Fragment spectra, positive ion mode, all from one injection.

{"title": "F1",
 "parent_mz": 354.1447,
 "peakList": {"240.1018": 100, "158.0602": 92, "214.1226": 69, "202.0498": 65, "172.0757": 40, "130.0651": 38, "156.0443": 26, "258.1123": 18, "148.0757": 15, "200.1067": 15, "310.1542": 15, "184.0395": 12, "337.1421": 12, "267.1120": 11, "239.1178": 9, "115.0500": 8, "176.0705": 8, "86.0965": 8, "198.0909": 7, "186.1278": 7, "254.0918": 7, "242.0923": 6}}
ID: Likely formula C19H19N3O4 ([M+H]+, ion C19H20N3O4+). (p = 0.81). Retention 595 s.
Peaks:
- 86.0965 = C5H12N+
- 115.0500 = C4H7N2O2+
- 130.0651 = C9H8N+
- 148.0757 = C9H10NO+
- 156.0443 = C10H6NO+
- 158.0602 = C10H8NO+
- 172.0757 = C11H10NO+
- 176.0705 = C10H10NO2+
- 184.0395 = C11H6NO2+
- 186.1278 = C13H16N+
- 198.0909 = C13H12NO+
- 200.1067 = C13H14NO+
- 202.0498 = C11H8NO3+
- 214.1226 = C14H16NO+
- 239.1178 = C15H15N2O+
- 240.1018 = C15H14NO2+
- 242.0923 = C13H12N3O2+
- 254.0918 = C14H12N3O2+
- 258.1123 = C15H16NO3+ (loss of C4H4N2O)
- 267.1120 = C16H15N2O2+ (loss of C3H5NO2)
- 310.1542 = C18H20N3O2+ (loss of CO2)
- 337.1421 = C19H19N3O3+•

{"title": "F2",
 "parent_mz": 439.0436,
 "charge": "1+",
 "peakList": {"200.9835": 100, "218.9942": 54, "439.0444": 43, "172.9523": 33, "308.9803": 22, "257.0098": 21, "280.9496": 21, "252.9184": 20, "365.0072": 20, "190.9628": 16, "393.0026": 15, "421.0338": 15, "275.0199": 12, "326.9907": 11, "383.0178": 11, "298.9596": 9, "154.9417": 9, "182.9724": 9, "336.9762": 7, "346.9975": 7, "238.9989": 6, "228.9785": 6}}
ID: Losses from the precursor: H2O to 421.0338, C2H6O to 393.0026. No confident formula. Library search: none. Retention 563 s.

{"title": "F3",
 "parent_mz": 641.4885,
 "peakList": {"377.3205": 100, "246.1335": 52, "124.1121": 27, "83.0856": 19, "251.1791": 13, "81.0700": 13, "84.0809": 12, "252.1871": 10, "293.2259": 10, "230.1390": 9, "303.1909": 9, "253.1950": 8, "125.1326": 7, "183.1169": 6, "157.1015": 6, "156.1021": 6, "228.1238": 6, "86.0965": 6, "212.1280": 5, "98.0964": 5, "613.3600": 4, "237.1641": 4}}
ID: Tentative formulas, best first: C39H65N2O5+ (100% of fragment height). If C39H65N2O5+: assigned ions: 377.3205 C28H41+, 303.1909 C14H27N2O5+, 293.2259 C22H29+, 253.1950 C19H25+, 251.1791 C19H23+, 246.1335 C11H20NO5+, 237.1641 C18H21+, 230.1390 C11H20NO4+, 228.1238 C11H18NO4+, 212.1280 C11H18NO3+, 183.1169 C14H15+, 157.1015 C12H13+, 156.1021 C8H14NO2+, 125.1326 C9H17+, 124.1121 C8H14N+, 98.0964 C6H12N+, 86.0965 C5H12N+, 84.0809 C5H10N+, 83.0856 C6H11+, 81.0700 C6H9+. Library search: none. Retention 586 s.

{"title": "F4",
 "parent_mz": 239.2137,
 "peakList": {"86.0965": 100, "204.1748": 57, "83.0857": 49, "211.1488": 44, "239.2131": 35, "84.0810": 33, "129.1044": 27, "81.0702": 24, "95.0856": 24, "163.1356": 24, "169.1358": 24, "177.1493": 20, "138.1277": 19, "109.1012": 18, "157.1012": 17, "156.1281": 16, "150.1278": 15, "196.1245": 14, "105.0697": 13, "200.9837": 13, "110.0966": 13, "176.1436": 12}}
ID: By mass alone: 150.1278 C10H16N+, 138.1277 C9H16N+, 110.0966 C7H12N+, 109.1012 C8H13+, 95.0856 C7H11+, 86.0965 C5H12N+, 84.0810 C5H10N+, 83.0857 C6H11+, 81.0702 C6H9+. Commonly read as 86.0965 (leucine or isoleucine immonium), 84.0810 (lysine or pipecolate immonium), though other structures fit. No confident formula. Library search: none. Retention 592 s.

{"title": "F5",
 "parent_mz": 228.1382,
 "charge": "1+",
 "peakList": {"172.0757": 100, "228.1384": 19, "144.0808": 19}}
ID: Likely formula C15H17NO ([M+H]+, ion C15H18NO+). (p = 0.89). Retention 593 s.
Peaks:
- 144.0808 = C10H10N+ (loss of C5H8O)
- 172.0757 = C11H10NO+ (loss of C4H8)
- 228.1384 = C15H18NO+ (precursor)
Structure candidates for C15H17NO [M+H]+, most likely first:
- 13% 4-(4-butoxyphenyl)pyridine, CCCCOc1ccc(-c2ccncc2)cc1
- 87% not listed

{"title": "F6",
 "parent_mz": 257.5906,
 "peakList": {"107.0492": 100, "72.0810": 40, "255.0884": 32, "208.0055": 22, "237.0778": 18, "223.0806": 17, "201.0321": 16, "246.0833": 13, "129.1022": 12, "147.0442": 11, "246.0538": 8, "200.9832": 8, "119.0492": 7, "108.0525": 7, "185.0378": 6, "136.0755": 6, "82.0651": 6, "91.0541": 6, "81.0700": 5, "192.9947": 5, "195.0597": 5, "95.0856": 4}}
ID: No confident formula. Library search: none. Retention 574 s.

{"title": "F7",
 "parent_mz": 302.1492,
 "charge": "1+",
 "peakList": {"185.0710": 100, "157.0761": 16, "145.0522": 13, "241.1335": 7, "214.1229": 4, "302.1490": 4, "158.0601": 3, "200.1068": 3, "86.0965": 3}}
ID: Reads as calcium adduct ion (CaC10H27N2O4Na+). (p = 0.52). Retention 598 s.

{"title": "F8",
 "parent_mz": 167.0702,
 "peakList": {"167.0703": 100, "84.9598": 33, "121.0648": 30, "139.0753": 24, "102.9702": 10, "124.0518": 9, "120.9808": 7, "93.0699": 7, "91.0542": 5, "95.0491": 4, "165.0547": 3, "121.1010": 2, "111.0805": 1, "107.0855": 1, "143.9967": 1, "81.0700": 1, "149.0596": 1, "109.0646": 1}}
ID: Likely formula C9H10O3 ([M+H]+, ion C9H11O3+). (p = 0.96). Retention 599 s.
Peaks:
- 91.0542 = C7H7+ (loss of C2H4O3)
- 93.0699 = C7H9+ (loss of C2H2O3)
- 95.0491 = C6H7O+ (loss of C3H4O2)
- 111.0805 = C7H11O+ (loss of C2O2)
- 121.0648 = C8H9O+ (loss of CH2O2)
- 124.0518 = C7H8O2+•
- 139.0753 = C8H11O2+ (loss of CO)
- 167.0703 = C9H11O3+ (precursor)
Structure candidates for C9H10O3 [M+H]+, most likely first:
- 10% 4,6-Dihydroxy-2,3-dimethylbenzaldehyde, Cc1c(O)cc(O)c(C=O)c1C
- 8% 2,4-Dihydroxy-3,6-dimethylbenzaldehyde, Cc1cc(O)c(C)c(O)c1C=O
- 82% not listed

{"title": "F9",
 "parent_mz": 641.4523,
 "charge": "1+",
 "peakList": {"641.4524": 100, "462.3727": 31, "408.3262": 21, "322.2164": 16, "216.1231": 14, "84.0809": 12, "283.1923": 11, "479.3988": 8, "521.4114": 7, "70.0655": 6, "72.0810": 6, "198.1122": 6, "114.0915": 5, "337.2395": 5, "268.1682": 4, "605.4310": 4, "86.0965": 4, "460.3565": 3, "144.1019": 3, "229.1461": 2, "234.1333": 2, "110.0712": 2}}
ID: Tentative composition C38H61N2O6+. (p = 0.80). Retention 566 s.
Peaks:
- 70.0655 = C4H8N+
- 72.0810 = C4H10N+
- 84.0809 = C5H10N+
- 86.0965 = C5H12N+
- 114.0915 = C6H12NO+
- 144.1019 = C7H14NO2+
- 198.1122 = C10H16NO3+
- 216.1231 = C10H18NO4+
- 234.1333 = C10H20NO5+
- 268.1682 = C15H24O4+•
- 283.1923 = C19H25NO+•
- 322.2164 = C22H28NO+
- 337.2395 = C23H31NO+•
- 408.3262 = C28H42NO+
- 460.3565 = C32H46NO+
- 462.3727 = C32H48NO+
- 479.3988 = C32H51N2O+
- 521.4114 = C34H53N2O2+
- 605.4310 = C38H57N2O4+ (loss of 2 H2O)
- 641.4524 = C38H61N2O6+ (precursor)

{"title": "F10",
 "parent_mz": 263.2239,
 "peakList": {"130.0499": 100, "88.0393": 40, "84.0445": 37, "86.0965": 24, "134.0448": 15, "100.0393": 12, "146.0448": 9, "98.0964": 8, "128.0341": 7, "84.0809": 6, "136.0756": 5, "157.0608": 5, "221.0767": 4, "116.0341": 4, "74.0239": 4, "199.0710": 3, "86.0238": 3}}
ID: By mass alone: 98.0964 C6H12N+, 86.0965 C5H12N+, 84.0809 C5H10N+. Commonly read as 86.0965 (leucine or isoleucine immonium), though other structures fit. No confident formula. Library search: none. Retention 570 s.

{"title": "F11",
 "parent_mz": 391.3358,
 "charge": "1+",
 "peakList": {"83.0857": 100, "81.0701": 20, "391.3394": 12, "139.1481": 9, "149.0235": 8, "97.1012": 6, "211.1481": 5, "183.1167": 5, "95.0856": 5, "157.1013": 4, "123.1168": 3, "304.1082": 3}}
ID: Tentative composition C29H43+. (p = 0.78). Retention 588 s.
Peaks:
- 81.0701 = C6H9+
- 83.0857 = C6H11+
- 95.0856 = C7H11+
- 97.1012 = C7H13+
- 139.1481 = C10H19+
- 183.1167 = C14H15+
- 211.1481 = C16H19+
- 391.3394 = C29H43+ (precursor)

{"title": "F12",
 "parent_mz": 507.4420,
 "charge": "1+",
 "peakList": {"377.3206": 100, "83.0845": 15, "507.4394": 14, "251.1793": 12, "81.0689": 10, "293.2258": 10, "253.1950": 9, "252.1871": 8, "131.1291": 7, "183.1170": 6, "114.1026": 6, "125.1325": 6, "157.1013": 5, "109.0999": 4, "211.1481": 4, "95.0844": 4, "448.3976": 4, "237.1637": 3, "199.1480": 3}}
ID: By mass alone: 131.1291 C5H15N4+, 125.1325 C9H17+, 114.1026 C5H12N3+. No confident formula. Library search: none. Retention 594 s.

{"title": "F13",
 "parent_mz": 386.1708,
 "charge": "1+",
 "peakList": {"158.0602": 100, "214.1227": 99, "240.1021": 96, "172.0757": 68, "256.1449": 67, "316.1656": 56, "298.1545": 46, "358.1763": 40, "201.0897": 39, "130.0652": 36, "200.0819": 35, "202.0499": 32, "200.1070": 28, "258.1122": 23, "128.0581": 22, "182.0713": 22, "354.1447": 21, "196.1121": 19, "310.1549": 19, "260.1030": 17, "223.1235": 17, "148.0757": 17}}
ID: Likely formula C20H23N3O5 ([M+H]+, ion C20H24N3O5+). (p = 0.83). Retention 592 s.
Peaks:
- 130.0652 = C9H8N+
- 148.0757 = C9H10NO+
- 158.0602 = C10H8NO+
- 172.0757 = C11H10NO+
- 182.0713 = C11H8N3+
- 196.1121 = C14H14N+
- 200.0819 = C11H10N3O+
- 200.1070 = C13H14NO+
- 201.0897 = C11H11N3O+•
- 202.0499 = C11H8NO3+
- 214.1227 = C14H16NO+
- 223.1235 = C15H15N2+
- 240.1021 = C15H14NO2+
- 256.1449 = C15H18N3O+
- 258.1122 = C15H16NO3+
- 260.1030 = C13H14N3O3+
- 298.1545 = C17H20N3O2+ (loss of C3H4O3)
- 310.1549 = C18H20N3O2+ (loss of C2H4O3)
- 316.1656 = C17H22N3O3+ (loss of C3H2O2)
- 354.1447 = C19H20N3O4+ (loss of CH4O)
- 358.1763 = C19H24N3O4+ (loss of CO)

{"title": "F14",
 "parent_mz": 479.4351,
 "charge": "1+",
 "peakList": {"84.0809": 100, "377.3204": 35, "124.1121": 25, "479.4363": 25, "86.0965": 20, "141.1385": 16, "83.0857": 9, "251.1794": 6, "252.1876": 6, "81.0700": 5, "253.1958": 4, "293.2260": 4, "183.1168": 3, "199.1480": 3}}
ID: Tentative formulas, best first: C33H55N2+ (98% of fragment height). If C33H55N2+: main product ions: 377.3204 C28H41+, 253.1958 C19H25+, 251.1794 C19H23+, 141.1385 C8H17N2+, 124.1121 C8H14N+, 86.0965 C5H12N+, 84.0809 C5H10N+, 83.0857 C6H11+, 81.0700 C6H9+. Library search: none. Retention 583 s.

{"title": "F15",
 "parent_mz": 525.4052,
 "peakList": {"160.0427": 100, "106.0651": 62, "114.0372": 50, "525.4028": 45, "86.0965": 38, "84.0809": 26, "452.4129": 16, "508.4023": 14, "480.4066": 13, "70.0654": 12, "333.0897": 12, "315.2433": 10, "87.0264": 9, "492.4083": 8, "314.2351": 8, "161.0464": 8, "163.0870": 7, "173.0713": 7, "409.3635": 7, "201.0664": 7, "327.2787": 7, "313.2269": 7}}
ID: By mass alone: 106.0651 C7H8N+, 86.0965 C5H12N+, 84.0809 C5H10N+, 70.0654 C4H8N+. Commonly read as 86.0965 (leucine or isoleucine immonium), 84.0809 (lysine or pipecolate immonium), though other structures fit. No confident formula. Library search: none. Retention 559 s.

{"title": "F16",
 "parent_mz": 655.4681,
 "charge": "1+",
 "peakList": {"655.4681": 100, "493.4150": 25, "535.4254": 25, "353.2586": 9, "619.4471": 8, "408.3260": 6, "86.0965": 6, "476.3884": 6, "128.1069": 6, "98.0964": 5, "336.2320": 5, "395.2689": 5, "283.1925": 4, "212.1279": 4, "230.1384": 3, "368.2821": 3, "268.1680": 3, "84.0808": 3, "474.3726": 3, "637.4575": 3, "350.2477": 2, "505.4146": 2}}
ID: Tentative composition C39H63N2O6+. (p = 0.78). Retention 567 s.
Peaks:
- 84.0808 = C5H10N+
- 86.0965 = C5H12N+
- 98.0964 = C6H12N+
- 128.1069 = C7H14NO+
- 212.1279 = C11H18NO3+
- 230.1384 = C11H20NO4+
- 268.1680 = C15H24O4+•
- 283.1925 = C19H25NO+•
- 336.2320 = C23H30NO+
- 350.2477 = C24H32NO+
- 353.2586 = C23H33N2O+
- 368.2821 = C24H36N2O+•
- 395.2689 = C25H35N2O2+
- 408.3260 = C28H42NO+
- 474.3726 = C33H48NO+
- 476.3884 = C33H50NO+
- 493.4150 = C33H53N2O+
- 505.4146 = C34H53N2O+
- 535.4254 = C35H55N2O2+
- 619.4471 = C39H59N2O4+ (loss of 2 H2O)
- 637.4575 = C39H61N2O5+ (loss of H2O)
- 655.4681 = C39H63N2O6+ (precursor)

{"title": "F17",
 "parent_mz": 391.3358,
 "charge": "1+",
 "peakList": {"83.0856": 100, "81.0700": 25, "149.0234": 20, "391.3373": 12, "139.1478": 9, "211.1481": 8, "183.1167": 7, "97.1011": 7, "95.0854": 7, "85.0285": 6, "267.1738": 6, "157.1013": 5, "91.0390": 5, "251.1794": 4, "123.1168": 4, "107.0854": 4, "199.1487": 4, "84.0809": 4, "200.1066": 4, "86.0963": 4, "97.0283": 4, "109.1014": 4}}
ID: Tentative composition C29H43+. (p = 0.78). Retention 558 s.
Peaks:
- 81.0700 = C6H9+
- 83.0856 = C6H11+
- 95.0854 = C7H11+
- 97.1011 = C7H13+
- 107.0854 = C8H11+
- 123.1168 = C9H15+
- 139.1478 = C10H19+
- 157.1013 = C12H13+
- 183.1167 = C14H15+
- 199.1487 = C15H19+
- 211.1481 = C16H19+
- 251.1794 = C19H23+
- 391.3373 = C29H43+ (precursor)

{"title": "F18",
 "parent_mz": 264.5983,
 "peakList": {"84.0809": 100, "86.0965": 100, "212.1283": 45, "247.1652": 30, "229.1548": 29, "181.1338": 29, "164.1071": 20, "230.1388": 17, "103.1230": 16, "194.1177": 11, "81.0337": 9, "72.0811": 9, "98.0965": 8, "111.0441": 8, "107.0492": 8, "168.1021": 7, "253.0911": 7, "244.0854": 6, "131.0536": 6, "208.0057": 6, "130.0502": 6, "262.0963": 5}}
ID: No confident formula. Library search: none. Retention 585 s.

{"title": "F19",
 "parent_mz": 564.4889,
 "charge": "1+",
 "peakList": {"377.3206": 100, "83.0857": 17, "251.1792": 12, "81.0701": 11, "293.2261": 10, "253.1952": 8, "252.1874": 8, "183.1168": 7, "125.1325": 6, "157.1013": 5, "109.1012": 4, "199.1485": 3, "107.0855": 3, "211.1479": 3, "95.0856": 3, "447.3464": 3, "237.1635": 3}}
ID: Tentative composition C37H62N3O+. (p = 0.52). Retention 589 s.
Peaks:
- 81.0701 = C6H9+
- 83.0857 = C6H11+
- 109.1012 = C8H13+
- 125.1325 = C9H17+
- 157.1013 = C12H13+
- 183.1168 = C14H15+
- 251.1792 = C19H23+
- 253.1952 = C19H25+
- 293.2261 = C22H29+
- 377.3206 = C28H41+

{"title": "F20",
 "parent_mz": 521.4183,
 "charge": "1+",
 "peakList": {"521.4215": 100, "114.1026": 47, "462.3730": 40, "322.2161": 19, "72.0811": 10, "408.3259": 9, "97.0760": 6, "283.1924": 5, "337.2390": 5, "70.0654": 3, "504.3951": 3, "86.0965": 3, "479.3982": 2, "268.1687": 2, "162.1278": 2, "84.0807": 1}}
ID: By mass alone: 114.1026 C5H12N3+, 97.0760 C5H9N2+, 86.0965 C5H12N+, 72.0811 C4H10N+, 70.0654 C4H8N+. No confident formula. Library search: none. Retention 576 s.

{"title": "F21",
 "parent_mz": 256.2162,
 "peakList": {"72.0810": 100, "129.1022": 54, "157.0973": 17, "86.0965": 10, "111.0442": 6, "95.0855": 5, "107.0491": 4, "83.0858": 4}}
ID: No confident formula. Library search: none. Retention 573 s.

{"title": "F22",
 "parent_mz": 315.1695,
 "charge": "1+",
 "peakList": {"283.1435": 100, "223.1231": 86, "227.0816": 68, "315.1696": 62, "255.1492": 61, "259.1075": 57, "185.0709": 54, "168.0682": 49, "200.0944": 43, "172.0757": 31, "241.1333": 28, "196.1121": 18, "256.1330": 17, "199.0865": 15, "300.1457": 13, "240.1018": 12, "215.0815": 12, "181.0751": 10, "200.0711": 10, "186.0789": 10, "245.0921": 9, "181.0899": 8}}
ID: Reads as calcium adduct ion (CaC12H27N4O3+). (p = 0.69). Retention 593 s.

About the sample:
Sample origin: Ampelomyces
MS platform: Q Exactive
Run details: time: 1 month; extract: methanol-water (1:1); material: fungal Mycelia; method: Scherzo column, positive ESI, Q Exactive
Title: Tomato Endophyte Positive Mode
Keywords: Tomato, Endophyte
